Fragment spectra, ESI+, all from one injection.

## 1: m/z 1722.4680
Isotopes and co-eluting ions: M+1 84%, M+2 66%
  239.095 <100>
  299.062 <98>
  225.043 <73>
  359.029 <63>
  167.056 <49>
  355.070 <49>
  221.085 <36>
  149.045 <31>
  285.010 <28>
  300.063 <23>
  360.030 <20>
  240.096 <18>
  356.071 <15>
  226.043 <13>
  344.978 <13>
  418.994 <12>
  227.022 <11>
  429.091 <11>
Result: Likely siloxane background ion. (p = 0.95). Retention time: 5.7 min.

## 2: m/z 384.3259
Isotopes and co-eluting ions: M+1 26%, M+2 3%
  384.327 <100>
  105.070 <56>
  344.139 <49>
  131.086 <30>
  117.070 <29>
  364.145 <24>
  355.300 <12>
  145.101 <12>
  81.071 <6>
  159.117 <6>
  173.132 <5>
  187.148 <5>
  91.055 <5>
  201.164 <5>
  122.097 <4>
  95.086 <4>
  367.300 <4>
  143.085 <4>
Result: Peaks explained: 131.086 C10H11+, 117.070 C9H9+, 105.070 C8H9+. Tentative composition C26H42NO+. (p = 0.76). Retention time: 5.8 min.

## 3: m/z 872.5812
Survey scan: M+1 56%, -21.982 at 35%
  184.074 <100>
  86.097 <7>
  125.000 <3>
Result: Assigned ions: 184.074 C5H15NO4P+, 86.097 C5H12N+. Likely the lipid PC 42:9;O (C50H82NO9P, [M+H]+). (p = 0.88). Retention time: 5.9 min.

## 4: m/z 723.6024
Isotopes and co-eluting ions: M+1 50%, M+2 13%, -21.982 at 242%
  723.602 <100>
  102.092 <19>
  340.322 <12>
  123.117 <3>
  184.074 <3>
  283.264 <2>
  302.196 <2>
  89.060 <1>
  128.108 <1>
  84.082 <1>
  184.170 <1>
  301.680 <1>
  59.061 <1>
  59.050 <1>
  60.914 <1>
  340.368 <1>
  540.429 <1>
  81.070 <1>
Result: Low-mass fragments fit 123.117 C9H15+, 102.092 C5H12NO+, 89.060 C4H9O2+. Retention time: 6.0 min.

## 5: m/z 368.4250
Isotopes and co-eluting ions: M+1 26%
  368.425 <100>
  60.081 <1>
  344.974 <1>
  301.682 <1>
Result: Tentative composition C25H54N+. A better scan would help confirm this. Retention time: 6.5 min.

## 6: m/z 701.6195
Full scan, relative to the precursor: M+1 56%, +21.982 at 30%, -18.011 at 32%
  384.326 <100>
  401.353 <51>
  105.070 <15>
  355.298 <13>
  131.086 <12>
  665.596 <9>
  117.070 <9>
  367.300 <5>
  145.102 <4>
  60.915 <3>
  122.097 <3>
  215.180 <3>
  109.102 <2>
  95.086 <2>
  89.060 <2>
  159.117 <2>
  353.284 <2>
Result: Tentative composition C44H81N2O4+. (p = 0.67). Retention time: 6.7 min.
Ranked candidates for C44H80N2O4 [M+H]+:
CCCCCCC(O)CCCCCCCCCCC(=O)NCc1cccc(CNC(=O)CCCCCCCCCCC(O)CCCCCC)c1: 43%
not listed: 57%

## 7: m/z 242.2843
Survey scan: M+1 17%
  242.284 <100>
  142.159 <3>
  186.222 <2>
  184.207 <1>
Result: Peaks explained: 186.222 C12H28N+, 184.207 C12H26N+, 142.159 C9H20N+. [M]+ of C16H36N; best candidate, uncertain: Tetrabutylammonium, CCCC[N+](CCCC)(CCCC)CCCC. (p = 0.54). Retention time: 6.7 min.
Ranked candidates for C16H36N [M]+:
Tetrabutylammonium, CCCC[N+](CCCC)(CCCC)CCCC: 54%
not listed: 46%

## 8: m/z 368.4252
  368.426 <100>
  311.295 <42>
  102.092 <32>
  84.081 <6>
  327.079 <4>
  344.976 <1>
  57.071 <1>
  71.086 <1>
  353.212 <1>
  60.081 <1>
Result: Tentative composition C25H54N+. The call may need more than this one scan. The spectrum may be mixed. Retention time: 8.1 min.

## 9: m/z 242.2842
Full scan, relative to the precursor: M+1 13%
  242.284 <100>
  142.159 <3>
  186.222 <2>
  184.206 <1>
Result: Peaks explained: 186.222 C12H28N+, 184.206 C12H26N+, 142.159 C9H20N+. [M]+ of C16H36N; best candidate, uncertain: Tetrabutylammonium, CCCC[N+](CCCC)(CCCC)CCCC. (p = 0.54). Retention time: 8.2 min.
Ranked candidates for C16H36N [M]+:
Tetrabutylammonium, CCCC[N+](CCCC)(CCCC)CCCC: 54%
not listed: 46%

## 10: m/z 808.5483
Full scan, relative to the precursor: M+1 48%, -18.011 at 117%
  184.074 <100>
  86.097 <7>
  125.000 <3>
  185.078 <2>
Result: Fragment formulas: 184.074 C5H15NO4P+, 86.097 C5H12N+. Tentative composition C45H79NO9P+. Retention time: 8.2 min.

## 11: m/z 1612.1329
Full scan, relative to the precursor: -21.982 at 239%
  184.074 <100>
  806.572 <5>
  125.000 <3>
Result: A weak lead: PC 38:6, C46H80NO8P, [2M+H]+. Another ion of the same compound would help confirm this. (p = 0.70). Retention time: 9.5 min.

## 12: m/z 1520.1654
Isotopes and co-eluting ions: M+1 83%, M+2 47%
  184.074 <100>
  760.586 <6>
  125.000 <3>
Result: Likely the lipid PC 34:1 (C42H82NO8P, [2M+H]+). Another ion of the same compound would help confirm this. (p = 0.87). Retention time: 10.8 min.

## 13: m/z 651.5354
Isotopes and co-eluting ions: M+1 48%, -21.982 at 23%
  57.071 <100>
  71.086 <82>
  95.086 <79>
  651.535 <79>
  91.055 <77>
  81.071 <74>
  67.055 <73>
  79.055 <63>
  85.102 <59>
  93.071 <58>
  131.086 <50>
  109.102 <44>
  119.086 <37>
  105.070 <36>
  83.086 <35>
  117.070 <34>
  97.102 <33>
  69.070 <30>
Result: Peaks explained: 95.086 C7H11+, 91.055 C7H7+, 71.086 C5H11+, 57.071 C4H9+. Tentative composition C43H71O4+. Retention time: 11.1 min.

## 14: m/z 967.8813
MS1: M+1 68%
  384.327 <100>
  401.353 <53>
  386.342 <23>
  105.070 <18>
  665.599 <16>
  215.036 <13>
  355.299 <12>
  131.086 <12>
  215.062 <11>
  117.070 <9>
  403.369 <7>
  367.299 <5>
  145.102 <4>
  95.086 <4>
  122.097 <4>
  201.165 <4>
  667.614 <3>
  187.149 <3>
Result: Low-mass fragments fit 131.086 C10H11+, 117.070 C9H9+, 105.070 C8H9+. Retention time: 12.4 min.

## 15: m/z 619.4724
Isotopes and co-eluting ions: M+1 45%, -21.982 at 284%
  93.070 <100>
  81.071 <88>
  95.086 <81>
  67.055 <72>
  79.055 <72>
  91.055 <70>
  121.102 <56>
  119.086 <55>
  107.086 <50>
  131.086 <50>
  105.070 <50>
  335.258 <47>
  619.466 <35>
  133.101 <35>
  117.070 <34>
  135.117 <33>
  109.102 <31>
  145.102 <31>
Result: Main product ions: 95.086 C7H11+, 93.070 C7H9+, 91.055 C7H7+, 81.071 C6H9+, 79.055 C6H7+, 67.055 C5H7+. Tentative composition C41H63O4+. Retention time: 13.4 min.

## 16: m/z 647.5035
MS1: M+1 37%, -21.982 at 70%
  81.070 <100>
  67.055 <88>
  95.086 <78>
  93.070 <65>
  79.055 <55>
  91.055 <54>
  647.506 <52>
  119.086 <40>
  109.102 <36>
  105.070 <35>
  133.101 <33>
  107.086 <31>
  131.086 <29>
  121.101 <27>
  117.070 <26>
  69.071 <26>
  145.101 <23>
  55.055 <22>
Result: Peaks explained: 81.070 C6H9+, 67.055 C5H7+. C43H67O4+; most likely C43H68O5 as [M+H-H2O]+. No structure assigned. (p = 0.88). Retention time: 14.2 min.

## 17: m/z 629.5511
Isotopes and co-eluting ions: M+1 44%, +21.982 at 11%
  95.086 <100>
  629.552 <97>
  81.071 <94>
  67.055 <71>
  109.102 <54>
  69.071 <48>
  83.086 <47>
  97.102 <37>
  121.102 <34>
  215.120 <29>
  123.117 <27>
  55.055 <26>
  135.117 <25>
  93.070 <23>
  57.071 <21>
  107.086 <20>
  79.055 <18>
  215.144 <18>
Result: Fragments: 109.102 C8H13+, 95.086 C7H11+, 83.086 C6H11+, 81.071 C6H9+, 69.071 C5H9+, 67.055 C5H7+. Tentative composition C41H73O4+. (p = 0.74). Retention time: 15.7 min.

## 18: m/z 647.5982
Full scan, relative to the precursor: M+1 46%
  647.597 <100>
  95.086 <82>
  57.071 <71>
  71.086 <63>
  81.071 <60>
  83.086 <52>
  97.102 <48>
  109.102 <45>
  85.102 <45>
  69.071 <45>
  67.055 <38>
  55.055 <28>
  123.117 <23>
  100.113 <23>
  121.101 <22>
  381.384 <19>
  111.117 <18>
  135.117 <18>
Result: Fragment formulas: 95.086 C7H11+, 57.071 C4H9+. Tentative composition C42H79O4+. (p = 0.72). Retention time: 16.4 min.

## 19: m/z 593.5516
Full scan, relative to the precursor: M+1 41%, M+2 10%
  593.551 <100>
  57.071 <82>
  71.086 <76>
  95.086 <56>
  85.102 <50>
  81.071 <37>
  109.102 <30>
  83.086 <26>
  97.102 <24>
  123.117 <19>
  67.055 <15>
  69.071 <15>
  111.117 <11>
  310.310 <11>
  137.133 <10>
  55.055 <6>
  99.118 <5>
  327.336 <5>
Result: Tentative composition C38H73O4+. (p = 0.82). Retention time: 16.4 min.

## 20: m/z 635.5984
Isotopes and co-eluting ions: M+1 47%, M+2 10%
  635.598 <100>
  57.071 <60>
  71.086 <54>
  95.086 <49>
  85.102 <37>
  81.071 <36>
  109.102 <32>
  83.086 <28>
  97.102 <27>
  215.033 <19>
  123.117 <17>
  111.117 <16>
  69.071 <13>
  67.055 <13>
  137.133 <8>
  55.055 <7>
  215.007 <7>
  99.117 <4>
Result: Peaks explained: 109.102 C8H13+, 95.086 C7H11+, 85.102 C6H13+, 81.071 C6H9+, 71.086 C5H11+, 57.071 C4H9+. Tentative composition C41H79O4+. (p = 0.84). Retention time: 16.5 min.

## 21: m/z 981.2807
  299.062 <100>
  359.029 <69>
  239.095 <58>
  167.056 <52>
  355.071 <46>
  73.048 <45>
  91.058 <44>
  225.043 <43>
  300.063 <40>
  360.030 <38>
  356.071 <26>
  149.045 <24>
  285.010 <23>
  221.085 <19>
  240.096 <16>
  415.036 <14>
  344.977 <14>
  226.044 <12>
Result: Low-mass fragments fit 149.045 C5H9O5+. Retention time: 17.0 min.

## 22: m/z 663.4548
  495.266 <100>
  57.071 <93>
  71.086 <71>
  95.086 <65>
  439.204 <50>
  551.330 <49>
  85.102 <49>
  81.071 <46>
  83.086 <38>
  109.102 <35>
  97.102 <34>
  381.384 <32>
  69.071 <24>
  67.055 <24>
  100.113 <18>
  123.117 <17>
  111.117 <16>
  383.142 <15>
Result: Fragments: 551.330 C34H48O4P+, 495.266 C30H40O4P+, 439.204 C26H32O4P+, 95.086 C7H11+, 71.086 C5H11+, 57.071 C4H9+. Tentatively Tris(2,4-di-tert-butylphenyl)phosphate, CC(C)(C)c1ccc(OP(=O)(Oc2ccc(C(C)(C)C)cc2C(C)(C)C)Oc2ccc(C(C)(C)C)cc2C(C)(C)C)c(C(C)(C)C)c1 or a related isomer (C42H63O4P, [M+H]+). (p = 0.53) The spectrum may be mixed. Retention time: 17.0 min.
Ranked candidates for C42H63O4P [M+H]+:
Tris(2,4-di-tert-butylphenyl)phosphate, CC(C)(C)c1ccc(OP(=O)(Oc2ccc(C(C)(C)C)cc2C(C)(C)C)Oc2ccc(C(C)(C)C)cc2C(C)(C)C)c(C(C)(C)C)c1: 19%
tris(3,5-ditert-butylphenyl) phosphate, CC(C)(C)c1cc(OP(=O)(Oc2cc(C(C)(C)C)cc(C(C)(C)C)c2)Oc2cc(C(C)(C)C)cc(C(C)(C)C)c2)cc(C(C)(C)C)c1: 4%
not listed: 77%

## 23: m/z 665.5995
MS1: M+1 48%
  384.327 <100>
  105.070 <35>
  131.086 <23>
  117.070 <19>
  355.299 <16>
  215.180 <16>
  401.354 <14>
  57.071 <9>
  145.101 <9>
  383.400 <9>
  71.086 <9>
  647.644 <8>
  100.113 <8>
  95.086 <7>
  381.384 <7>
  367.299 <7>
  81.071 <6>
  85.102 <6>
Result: Fragment formulas: 384.327 C26H42NO+, 131.086 C10H11+, 117.070 C9H9+, 105.070 C8H9+. Tentative composition C44H77N2O2+. (p = 0.53). Retention time: 17.1 min.
Ranked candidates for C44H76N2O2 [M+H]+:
CCCCCCCCC=CCCCCCCCC(=O)NCc1cccc(CNC(=O)CCCCCCCC=CCCCCCCCC)c1: 8%
CCCCCCCCC=CCCCCCCCC(=O)NCc1ccc(CNC(=O)CCCCCCCC=CCCCCCCCC)cc1: 5%
not listed: 87%

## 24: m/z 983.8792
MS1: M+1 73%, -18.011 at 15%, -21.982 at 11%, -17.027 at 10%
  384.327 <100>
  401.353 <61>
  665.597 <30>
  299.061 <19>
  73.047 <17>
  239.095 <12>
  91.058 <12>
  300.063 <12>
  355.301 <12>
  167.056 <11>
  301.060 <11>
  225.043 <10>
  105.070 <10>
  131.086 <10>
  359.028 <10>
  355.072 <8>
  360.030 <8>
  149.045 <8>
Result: Low-mass fragments fit 131.086 C10H11+, 105.070 C8H9+. Retention time: 17.1 min.

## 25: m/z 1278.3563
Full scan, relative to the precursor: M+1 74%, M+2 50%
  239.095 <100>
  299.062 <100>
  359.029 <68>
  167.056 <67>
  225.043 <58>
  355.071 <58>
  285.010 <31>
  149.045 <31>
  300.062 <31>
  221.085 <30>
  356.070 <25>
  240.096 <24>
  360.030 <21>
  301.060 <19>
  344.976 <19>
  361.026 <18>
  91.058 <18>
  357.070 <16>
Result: Low-mass fragments fit 149.045 C5H9O5+. Retention time: 17.2 min.

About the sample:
Source: Danio rerio
Mass spectrometer: Thermo Q Exactive HF-X Orbitrap
Genotype: wild type
Material: muscle
Method: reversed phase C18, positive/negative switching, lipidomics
Time: 4 weeks
This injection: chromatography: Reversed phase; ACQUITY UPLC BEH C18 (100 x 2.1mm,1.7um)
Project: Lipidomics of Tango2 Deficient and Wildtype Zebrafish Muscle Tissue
